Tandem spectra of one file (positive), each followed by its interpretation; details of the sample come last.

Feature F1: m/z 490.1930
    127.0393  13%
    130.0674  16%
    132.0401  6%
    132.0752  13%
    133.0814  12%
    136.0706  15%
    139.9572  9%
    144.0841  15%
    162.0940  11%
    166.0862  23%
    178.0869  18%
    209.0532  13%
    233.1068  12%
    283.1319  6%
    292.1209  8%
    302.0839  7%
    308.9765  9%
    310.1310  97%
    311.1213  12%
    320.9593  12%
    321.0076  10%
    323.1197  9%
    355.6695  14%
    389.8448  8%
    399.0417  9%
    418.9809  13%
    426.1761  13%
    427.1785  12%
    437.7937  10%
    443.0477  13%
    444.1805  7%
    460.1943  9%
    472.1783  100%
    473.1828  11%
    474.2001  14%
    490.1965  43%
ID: Best ion formula, uncertain: C21H32NO12+. Retention 2.2 min.

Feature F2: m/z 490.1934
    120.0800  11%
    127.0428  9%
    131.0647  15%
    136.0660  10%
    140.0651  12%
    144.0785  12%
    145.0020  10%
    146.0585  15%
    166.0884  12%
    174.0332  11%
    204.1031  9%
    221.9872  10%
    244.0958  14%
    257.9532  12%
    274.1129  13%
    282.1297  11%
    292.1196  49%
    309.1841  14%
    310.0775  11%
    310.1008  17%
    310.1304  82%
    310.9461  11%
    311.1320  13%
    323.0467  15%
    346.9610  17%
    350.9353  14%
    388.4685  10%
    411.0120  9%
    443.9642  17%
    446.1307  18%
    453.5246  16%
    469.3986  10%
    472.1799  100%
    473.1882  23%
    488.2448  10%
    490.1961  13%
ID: Best ion formula, uncertain: C21H32NO12+. Retention 2.2 min.
Peak assignments: 490.1961 = precursor | 473.1882 = C21H31NO11+• | 472.1799 = C21H30NO11+ loss of H2O | 446.1307 = C18H24NO12+ loss of C3H8 | 323.0467 = C10H13NO11+• | 310.1304 = C15H20NO6+ loss of C6H12O6 | 310.0775 = C10H16NO10+ loss of C11H16O2 | 292.1196 = C15H18NO5+ loss of C6H14O7 | 274.1129 = C8H20NO9+ | 244.0958 = C14H14NO3+ | 221.9872 = C5H4NO9+ | 204.1031 = C12H14NO2+ | 145.0020 = C4H3NO5+• | 120.0800 = C8H10N+

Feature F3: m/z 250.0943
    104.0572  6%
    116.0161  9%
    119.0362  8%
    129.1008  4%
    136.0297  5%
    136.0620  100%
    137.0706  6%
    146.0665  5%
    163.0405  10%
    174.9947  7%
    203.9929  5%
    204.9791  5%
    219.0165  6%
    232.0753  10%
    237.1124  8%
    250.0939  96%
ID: No formula scored well. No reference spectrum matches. Retention 1.9 min.

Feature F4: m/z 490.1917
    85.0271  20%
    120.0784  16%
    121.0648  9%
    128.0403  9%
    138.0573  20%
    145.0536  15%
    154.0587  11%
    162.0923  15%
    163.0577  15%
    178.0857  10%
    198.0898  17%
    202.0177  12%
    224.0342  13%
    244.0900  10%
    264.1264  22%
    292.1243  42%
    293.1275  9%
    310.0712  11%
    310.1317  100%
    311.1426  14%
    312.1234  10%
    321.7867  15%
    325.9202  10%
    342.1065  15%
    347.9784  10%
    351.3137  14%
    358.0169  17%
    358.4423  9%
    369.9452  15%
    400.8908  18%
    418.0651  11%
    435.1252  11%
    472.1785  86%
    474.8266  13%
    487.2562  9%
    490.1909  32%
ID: Best ion formula, uncertain: C21H32NO12+. A better scan would help confirm this. Retention 2.2 min.

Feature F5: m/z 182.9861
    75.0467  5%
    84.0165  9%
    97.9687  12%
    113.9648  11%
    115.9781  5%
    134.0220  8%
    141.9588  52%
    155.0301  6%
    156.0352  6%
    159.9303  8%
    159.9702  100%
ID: Likely inorganic or metal-containing ion. Retention 2.4 min.

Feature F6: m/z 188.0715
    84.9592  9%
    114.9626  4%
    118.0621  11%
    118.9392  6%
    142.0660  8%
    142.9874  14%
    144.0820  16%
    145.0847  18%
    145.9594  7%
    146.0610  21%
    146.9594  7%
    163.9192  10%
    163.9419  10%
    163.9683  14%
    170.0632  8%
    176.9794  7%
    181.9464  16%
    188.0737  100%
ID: Losses from the precursor: C2H2O to 146.0610, CO2 to 144.0820, CH2O2 to 142.0660. Low-mass fragments fit 144.0820 C10H10N+, 142.0660 C10H8N+. No formula scored well. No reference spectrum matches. Retention 2.2 min.

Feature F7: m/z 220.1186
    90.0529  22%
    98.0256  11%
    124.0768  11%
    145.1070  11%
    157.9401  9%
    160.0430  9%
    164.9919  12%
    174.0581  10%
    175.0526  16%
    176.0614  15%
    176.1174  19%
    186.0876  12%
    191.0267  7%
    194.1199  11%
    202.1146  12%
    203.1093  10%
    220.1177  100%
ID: Best ion formula, uncertain: C9H18NO5+. Retention 2.1 min.

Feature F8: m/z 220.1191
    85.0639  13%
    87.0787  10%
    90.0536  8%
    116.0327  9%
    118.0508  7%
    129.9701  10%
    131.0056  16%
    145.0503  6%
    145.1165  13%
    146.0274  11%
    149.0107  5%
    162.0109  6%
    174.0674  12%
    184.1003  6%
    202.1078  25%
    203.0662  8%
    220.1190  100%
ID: [M+H]+ of C9H17NO5; a weak lead is pantothenic acid, CC(C)(CO)C(O)C(=O)NCCC(=O)O or something close to it. Retention 2.1 min.

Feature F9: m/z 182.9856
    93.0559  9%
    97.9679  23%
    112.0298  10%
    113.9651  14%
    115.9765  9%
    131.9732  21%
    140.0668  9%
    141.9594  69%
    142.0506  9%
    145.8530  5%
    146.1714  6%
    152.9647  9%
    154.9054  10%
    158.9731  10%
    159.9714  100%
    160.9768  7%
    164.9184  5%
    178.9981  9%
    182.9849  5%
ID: Likely inorganic or metal-containing ion. Retention 1.8 min.

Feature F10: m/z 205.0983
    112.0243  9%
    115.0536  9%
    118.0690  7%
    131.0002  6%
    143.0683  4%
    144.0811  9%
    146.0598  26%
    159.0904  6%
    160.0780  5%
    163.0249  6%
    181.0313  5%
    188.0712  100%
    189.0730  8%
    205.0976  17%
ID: Likely Tryptophan, NC(Cc1c[nH]c2ccccc12)C(=O)O (C11H12N2O2, [M+H]+). A better scan would help confirm this. Retention 2.2 min.
Peak assignments: 205.0976 = precursor | 188.0712 = C11H10NO2+ loss of NH3 | 146.0598 = C9H8NO+ loss of C2H5NO | 144.0811 = C10H10N+ loss of CH3NO2 | 115.0536 = C9H7+ loss of C2H6N2O2
Ranked candidates for C11H12N2O2 [M+H]+: Tryptophan, NC(Cc1c[nH]c2ccccc12)C(=O)O: 77% | none of these: 23%

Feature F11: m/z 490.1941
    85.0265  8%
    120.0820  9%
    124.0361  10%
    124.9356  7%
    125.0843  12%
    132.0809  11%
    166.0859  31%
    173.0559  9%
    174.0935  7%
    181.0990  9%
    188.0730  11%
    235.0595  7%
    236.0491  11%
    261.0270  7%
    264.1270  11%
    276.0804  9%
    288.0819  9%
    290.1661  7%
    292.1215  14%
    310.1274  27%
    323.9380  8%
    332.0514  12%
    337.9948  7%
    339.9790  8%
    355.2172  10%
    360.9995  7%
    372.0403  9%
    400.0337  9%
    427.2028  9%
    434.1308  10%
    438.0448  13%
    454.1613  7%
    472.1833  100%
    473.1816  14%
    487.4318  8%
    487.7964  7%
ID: Losses from the precursor: H2O to 472.1833, C12H20O10 to 166.0859. Low-mass fragments fit 132.0809 C9H10N+, 120.0820 C8H10N+. No formula scored well. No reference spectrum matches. Retention 2.2 min.

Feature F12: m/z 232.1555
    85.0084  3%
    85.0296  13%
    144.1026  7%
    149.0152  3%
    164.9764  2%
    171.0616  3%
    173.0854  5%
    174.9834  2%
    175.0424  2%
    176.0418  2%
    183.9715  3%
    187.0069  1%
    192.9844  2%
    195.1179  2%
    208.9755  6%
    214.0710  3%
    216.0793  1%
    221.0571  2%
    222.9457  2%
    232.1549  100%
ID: Best ion formula, uncertain: C11H22NO4+. Retention 1.8 min.

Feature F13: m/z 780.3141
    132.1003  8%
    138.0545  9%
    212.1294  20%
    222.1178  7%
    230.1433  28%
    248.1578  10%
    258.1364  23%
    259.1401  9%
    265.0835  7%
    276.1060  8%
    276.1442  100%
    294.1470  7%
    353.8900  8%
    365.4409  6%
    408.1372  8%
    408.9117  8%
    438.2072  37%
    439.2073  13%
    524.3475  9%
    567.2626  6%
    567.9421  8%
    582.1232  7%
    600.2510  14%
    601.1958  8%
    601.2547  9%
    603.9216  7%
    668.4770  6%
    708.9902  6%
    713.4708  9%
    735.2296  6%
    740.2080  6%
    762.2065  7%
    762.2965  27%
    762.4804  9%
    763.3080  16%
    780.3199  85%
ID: Best ion formula, uncertain: C30H54NO22+. Retention 2.0 min.
Peak assignments: 780.3199 = precursor | 763.3080 = C30H53NO21+• | 601.1958 = C23H37O18+ loss of C7H17NO4 | 600.2510 = C24H42NO16+ loss of C6H12O6 | 567.2626 = C25H43O14+ | 524.3475 = C25H50NO10+ | 276.1442 = C12H22NO6+ | 248.1578 = C19H20+• | 212.1294 = C11H18NO3+ | 138.0545 = C7H8NO2+

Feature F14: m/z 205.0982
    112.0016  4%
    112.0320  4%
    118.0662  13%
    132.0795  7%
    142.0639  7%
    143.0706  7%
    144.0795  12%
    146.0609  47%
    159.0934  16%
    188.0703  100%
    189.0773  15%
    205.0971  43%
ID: [M+H]+ of C11H12N2O2; best candidate, uncertain: Tryptophan, NC(Cc1c[nH]c2ccccc12)C(=O)O. A better scan would help confirm this. Retention 2.2 min.
Peak assignments: 205.0971 = precursor | 188.0703 = C11H10NO2+ loss of NH3 | 146.0609 = C9H8NO+ loss of C2H5NO | 118.0662 = C8H8N+ loss of C3H5NO2
Ranked candidates for C11H12N2O2 [M+H]+: Tryptophan, NC(Cc1c[nH]c2ccccc12)C(=O)O: 65% | none of these: 35%

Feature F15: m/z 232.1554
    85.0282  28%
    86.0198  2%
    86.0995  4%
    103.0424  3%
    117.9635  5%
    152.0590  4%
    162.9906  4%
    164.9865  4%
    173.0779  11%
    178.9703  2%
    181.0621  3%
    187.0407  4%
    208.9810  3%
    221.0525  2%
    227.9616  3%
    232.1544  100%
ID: Best ion formula, uncertain: C11H22NO4+. Retention 1.9 min.

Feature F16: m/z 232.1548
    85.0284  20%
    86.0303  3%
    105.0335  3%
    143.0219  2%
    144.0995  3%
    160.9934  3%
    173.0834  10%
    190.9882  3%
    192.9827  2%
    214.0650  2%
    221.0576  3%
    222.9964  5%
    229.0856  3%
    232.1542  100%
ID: The ion is C11H22NO4+. Retention 2.1 min.

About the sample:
Species: Mus musculus
Acquired on: Bruker impact HD (Q-TOF)
Preparation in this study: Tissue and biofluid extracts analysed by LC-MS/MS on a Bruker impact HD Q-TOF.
Sample: material: fetal liver; treatment: saline (vehicle control); time: embryonic day 17.5
Project: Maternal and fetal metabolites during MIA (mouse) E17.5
